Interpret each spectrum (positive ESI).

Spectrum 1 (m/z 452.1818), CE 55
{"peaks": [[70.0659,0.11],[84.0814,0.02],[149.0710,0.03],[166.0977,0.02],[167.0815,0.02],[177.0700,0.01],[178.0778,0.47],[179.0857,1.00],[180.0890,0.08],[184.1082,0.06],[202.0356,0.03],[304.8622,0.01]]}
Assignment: Ion formula probably C24H26N3O6+. Confidence 0.66. Retention time: 6.4 min.
Fragment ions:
- 184.1082 C8H14N3O2+
- 179.0857 C14H11+
- 178.0778 C14H10+•
- 70.0659 C4H8N+

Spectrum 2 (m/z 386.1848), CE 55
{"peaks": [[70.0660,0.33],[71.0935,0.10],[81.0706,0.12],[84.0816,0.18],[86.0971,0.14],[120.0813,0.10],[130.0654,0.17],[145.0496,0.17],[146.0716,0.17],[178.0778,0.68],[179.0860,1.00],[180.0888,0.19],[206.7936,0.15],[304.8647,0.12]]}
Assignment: Fragments with one fitting formula: 146.0716 C8H8N3+, 130.0654 C9H8N+, 120.0813 C8H10N+, 86.0971 C5H12N+, 84.0816 C5H10N+, 81.0706 C6H9+. Possible markers: 130.0654 (indole methylene), 84.0816 (lysine or pipecolate immonium). Retention time: 6.4 min.

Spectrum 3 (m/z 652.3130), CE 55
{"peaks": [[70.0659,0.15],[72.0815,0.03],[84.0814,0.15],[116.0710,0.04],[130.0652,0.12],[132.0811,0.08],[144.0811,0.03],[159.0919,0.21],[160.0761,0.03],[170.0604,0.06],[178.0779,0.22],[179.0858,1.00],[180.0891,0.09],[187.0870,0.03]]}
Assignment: Fragments with one fitting formula: 159.0919 C10H11N2+, 132.0811 C9H10N+, 130.0652 C9H8N+, 84.0814 C5H10N+, 70.0659 C4H8N+. Possible markers: 159.0919 (tryptophan immonium), 70.0659 (proline immonium). Ranked ion formulas (unconfirmed): C37H42N5O6+ (84% of fragment height). Retention time: 6.4 min.

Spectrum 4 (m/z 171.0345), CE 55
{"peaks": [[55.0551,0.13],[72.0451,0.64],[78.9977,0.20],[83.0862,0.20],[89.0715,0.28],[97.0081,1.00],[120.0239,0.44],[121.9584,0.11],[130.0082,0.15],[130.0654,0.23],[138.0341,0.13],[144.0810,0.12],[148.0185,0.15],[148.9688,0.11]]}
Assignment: Unknown. Retention time: 6.4 min.

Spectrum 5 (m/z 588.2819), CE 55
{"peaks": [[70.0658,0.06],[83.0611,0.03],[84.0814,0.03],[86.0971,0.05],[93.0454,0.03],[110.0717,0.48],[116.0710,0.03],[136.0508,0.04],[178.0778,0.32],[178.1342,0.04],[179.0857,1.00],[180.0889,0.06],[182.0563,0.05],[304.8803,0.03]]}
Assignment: Ion formula probably C32H38N5O6+. Confidence 0.79. Retention time: 6.4 min.
Fragment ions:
- 182.0563 C7H8N3O3+
- 179.0857 C14H11+
- 178.0778 C14H10+•
- 136.0508 C6H6N3O+
- 110.0717 C5H8N3+
- 86.0971 C5H12N+
- 70.0658 C4H8N+

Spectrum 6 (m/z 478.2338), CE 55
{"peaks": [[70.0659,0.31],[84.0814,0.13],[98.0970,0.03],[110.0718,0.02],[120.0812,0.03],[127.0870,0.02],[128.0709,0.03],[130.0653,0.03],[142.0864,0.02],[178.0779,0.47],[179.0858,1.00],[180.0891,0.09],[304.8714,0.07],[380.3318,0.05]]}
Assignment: Ion formula probably C27H32N3O5+. Confidence 0.51. Retention time: 6.4 min.
Fragment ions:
- 179.0858 C14H11+
- 178.0779 C14H10+•
- 84.0814 C5H10N+
- 70.0659 C4H8N+

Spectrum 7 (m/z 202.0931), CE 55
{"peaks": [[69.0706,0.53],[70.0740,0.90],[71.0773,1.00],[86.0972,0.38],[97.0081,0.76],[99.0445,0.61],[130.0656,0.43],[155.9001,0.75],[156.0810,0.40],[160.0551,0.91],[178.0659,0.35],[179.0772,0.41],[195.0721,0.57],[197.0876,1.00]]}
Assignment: No confident match or formula. Retention time: 6.4 min.

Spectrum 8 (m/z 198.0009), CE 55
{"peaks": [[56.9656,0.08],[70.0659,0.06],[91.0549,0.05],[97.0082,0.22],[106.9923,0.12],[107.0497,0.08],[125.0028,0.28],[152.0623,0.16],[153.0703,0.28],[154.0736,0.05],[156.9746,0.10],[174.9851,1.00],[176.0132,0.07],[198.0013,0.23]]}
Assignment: Likely calcium adduct ion: CaC5H8N3OS+. Confidence 0.57. Retention time: 6.4 min.

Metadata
Species: Bacteroides thetaiotaomicron
MS platform: Thermo Q-Exactive HF
Study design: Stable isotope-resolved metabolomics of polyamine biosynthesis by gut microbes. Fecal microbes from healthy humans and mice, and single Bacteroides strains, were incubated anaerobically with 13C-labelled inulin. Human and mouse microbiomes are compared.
Treatment: 13C-labelled inulin tracer
Strain: ATCC 29148
Time: 24 h
Method: Fmoc-derivatization-LC-HRMS
Material: microbial cells
Title: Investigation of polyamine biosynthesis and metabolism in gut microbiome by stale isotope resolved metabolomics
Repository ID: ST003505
